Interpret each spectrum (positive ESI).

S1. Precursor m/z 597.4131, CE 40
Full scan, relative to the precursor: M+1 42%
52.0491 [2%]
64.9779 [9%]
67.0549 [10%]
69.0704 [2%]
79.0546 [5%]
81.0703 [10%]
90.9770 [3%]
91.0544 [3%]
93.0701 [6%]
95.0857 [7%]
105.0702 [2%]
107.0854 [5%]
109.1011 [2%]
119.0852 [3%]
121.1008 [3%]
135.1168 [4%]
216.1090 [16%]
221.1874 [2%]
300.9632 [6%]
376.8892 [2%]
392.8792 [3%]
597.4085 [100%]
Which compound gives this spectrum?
Small ions: 135.1168 C10H15+, 121.1008 C9H13+, 119.0852 C9H11+, 109.1011 C8H13+, 107.0854 C8H11+, 105.0702 C8H9+, 95.0857 C7H11+, 93.0701 C7H9+, 91.0544 C7H7+, 81.0703 C6H9+, 79.0546 C6H7+, 69.0704 C5H9+, 67.0549 C5H7+. Commonly read as 91.0544 (benzyl or tropylium), though other structures fit. Observed at 7.0 min.

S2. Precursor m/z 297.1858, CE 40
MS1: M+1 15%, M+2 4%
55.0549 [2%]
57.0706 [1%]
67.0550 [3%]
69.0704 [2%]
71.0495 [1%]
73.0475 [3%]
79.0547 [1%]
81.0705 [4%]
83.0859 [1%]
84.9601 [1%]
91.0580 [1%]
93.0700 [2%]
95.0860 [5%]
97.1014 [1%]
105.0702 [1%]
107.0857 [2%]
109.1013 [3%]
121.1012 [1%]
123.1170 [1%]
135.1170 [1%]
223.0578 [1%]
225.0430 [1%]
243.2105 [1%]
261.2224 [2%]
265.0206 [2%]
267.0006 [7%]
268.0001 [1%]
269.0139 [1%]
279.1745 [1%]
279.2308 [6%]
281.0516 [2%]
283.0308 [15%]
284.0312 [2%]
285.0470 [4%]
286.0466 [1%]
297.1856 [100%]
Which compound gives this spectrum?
Likely magnesium adduct ion: MgC14H29N2OS+. This scan alone may not settle the call. (p = 0.93). Observed at 7.0 min.

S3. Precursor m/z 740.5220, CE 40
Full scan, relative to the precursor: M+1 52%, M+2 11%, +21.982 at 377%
81.0701 [6%] C6H9+
99.1084 [5%]
111.1088 [5%]
164.0082 [6%]
184.0735 [7%] C5H15NO4P+
185.9270 [5%]
217.0560 [29%]
217.0825 [14%]
300.9552 [10%]
306.2791 [100%] C20H36NO+
307.2833 [8%]
362.1632 [6%]
Identity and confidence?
[M+H]+ of C41H74NO8P; probably LNAPE 18:2/N-18:2, CCCCCC=CCC=CCCCCCCCC(=O)NCCOP(=O)(O)OCC(O)COC(=O)CCCCCCCC=CCC=CCCCCC or a near isomer. Class: Glycerophospholipids. (p = 0.80). Observed at 7.0 min.
Candidates for C41H74NO8P [M+H]+, with the chance of each: LNAPE 18:2/N-18:2, CCCCCC=CCC=CCCCCCCCC(=O)NCCOP(=O)(O)OCC(O)COC(=O)CCCCCCCC=CCC=CCCCCC: 0.36 | CCCCCC=CCC=CCCCCCCCC(=O)NCCOP(=O)(O)OCC(O)COC(=O)CCCCCCCC=CC=CCCCCCC: 0.24 | something else: 0.40

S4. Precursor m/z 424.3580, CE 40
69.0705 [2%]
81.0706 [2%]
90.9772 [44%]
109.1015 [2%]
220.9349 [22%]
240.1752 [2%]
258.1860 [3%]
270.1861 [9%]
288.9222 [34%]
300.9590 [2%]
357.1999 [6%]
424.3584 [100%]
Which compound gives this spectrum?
Ion formula probably C29H46NO+. Another ion of the same compound would help confirm this. Some main peaks are unassigned, so the spectrum may be mixed. The spectrum may be mixed. Observed at 7.0 min.

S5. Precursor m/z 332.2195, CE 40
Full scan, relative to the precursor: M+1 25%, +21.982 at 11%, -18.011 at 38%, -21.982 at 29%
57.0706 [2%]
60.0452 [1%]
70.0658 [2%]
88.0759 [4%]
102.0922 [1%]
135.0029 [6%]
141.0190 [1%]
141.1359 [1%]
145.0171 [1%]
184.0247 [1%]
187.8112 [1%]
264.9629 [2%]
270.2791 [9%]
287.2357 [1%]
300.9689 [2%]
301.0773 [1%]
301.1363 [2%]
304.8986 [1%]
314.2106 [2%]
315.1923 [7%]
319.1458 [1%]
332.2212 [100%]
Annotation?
Ion formula probably C20H30NO3+. Observed at 7.0 min.

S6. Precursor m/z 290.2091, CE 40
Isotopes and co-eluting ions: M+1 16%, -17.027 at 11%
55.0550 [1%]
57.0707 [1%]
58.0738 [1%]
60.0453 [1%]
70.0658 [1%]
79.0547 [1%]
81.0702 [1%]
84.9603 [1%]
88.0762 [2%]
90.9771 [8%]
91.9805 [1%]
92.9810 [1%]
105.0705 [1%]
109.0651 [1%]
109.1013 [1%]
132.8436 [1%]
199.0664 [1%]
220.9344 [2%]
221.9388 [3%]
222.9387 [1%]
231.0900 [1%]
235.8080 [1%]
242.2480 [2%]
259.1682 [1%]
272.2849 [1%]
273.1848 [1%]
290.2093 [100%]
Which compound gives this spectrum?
Neutral losses: CH5N to 259.1682. Small ions: 109.1013 C8H13+, 109.0651 C7H9O+, 88.0762 C4H10NO+, 81.0702 C6H9+, 79.0547 C6H7+, 70.0658 C4H8N+, 57.0707 C4H9+, 55.0550 C4H7+. Observed at 7.0 min.

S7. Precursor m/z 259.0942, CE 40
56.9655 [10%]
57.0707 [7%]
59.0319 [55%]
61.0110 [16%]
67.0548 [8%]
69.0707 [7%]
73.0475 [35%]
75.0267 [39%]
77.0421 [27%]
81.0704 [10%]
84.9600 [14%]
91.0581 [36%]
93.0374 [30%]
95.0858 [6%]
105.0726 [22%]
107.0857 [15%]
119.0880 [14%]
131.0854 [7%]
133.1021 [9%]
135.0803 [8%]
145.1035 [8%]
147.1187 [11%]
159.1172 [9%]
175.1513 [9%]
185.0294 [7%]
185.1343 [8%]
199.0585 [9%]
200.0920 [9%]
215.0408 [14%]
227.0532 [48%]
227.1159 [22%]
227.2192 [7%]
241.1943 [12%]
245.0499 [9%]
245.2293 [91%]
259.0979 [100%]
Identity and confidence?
Small ions: 159.1172 C12H15+, 133.1021 C10H13+, 131.0854 C10H11+, 107.0857 C8H11+, 95.0858 C7H11+, 81.0704 C6H9+, 69.0707 C5H9+, 67.0548 C5H7+, 57.0707 C4H9+. The spectrum may be mixed. Observed at 7.0 min.

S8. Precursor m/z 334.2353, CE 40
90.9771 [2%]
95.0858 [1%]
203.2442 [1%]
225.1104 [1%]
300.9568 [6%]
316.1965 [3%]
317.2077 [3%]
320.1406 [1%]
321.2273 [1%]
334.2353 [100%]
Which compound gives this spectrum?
Ion formula probably C18H33NNaO3+. This scan alone may not settle the call. The spectrum may be mixed. Observed at 7.0 min.

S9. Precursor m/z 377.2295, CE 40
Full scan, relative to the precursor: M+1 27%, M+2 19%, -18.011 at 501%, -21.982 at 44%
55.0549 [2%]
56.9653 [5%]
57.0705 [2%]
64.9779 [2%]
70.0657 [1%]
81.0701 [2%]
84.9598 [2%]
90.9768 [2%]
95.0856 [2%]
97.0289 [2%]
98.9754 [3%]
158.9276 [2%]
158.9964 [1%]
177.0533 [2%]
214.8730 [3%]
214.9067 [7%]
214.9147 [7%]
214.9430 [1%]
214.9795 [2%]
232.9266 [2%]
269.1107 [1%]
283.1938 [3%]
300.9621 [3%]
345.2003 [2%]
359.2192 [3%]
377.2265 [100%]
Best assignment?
Neutral losses: H2O to 359.2192. Small ions: 97.0289 C5H5O2+, 95.0856 C7H11+, 81.0701 C6H9+, 70.0657 C4H8N+, 57.0705 C4H9+, 55.0549 C4H7+. Commonly read as 70.0657 (proline immonium), though other structures fit. Observed at 7.0 min.

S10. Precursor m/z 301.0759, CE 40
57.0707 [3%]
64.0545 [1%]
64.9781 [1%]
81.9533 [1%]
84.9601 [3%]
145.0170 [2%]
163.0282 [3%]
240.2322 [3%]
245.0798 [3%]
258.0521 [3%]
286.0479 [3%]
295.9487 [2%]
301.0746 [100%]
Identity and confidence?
Ion formula probably C18H15NaOP+. Another ion of the same compound would help confirm this. The spectrum may be mixed. Observed at 7.0 min.

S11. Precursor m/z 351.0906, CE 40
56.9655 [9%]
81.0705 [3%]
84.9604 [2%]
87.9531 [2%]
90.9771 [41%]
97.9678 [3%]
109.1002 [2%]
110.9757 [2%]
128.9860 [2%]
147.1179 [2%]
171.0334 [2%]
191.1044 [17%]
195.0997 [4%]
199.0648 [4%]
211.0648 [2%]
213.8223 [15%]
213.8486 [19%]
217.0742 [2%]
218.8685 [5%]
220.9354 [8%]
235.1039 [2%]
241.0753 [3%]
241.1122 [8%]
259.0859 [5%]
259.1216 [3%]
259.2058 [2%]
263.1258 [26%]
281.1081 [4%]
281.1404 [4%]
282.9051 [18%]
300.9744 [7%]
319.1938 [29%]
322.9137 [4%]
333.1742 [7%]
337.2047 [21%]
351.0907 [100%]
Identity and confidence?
Small ions: 147.1179 C11H15+, 81.0705 C6H9+. The spectrum may be mixed. Observed at 7.0 min.

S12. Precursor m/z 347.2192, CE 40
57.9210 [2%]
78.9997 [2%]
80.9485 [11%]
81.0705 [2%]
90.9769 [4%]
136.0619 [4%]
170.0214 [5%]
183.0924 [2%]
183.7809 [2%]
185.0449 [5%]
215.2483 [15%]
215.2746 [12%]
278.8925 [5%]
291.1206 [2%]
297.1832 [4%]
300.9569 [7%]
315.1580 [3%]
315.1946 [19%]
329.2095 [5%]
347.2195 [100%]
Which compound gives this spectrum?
The ion is C19H32NaO4+. Another ion of the same compound would help confirm this. The spectrum may be mixed. Observed at 7.0 min.

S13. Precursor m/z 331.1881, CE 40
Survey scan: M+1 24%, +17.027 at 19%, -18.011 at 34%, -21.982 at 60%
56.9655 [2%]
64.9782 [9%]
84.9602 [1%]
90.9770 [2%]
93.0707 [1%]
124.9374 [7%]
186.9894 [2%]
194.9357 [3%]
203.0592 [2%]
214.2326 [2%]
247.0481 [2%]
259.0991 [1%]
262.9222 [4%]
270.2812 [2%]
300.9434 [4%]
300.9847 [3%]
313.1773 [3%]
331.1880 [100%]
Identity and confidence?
Ion formula probably C18H28NaO4+. Another ion of the same compound would help confirm this. Observed at 7.0 min.

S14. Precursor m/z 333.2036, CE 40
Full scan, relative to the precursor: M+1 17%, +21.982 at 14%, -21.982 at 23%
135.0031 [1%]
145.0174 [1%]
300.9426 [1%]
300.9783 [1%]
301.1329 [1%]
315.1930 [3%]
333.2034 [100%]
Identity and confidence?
Ion formula probably C18H30NaO4+. Observed at 7.0 min.

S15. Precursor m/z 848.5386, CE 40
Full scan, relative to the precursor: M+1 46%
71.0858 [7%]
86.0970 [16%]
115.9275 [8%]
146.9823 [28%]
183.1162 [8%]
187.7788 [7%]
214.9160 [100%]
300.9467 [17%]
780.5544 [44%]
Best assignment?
Small ions: 86.0970 C5H12N+, 71.0858 C5H11+. Commonly read as 86.0970 (leucine or isoleucine immonium), though other structures fit. Observed at 7.0 min.

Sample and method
Source: Triticum aestivum
Instrument: Thermo Q Exactive HF-X Orbitrap
Strain: Zhengmai 7698
Method: positive polarity, C18
Material: grain
Extract: 80% methanol
Run details: cultivar: ZM7698; chromatography: Reversed phase; Thermo Hypersil GOLD C18 (100 x 2.1mm, 1.9um)
Project: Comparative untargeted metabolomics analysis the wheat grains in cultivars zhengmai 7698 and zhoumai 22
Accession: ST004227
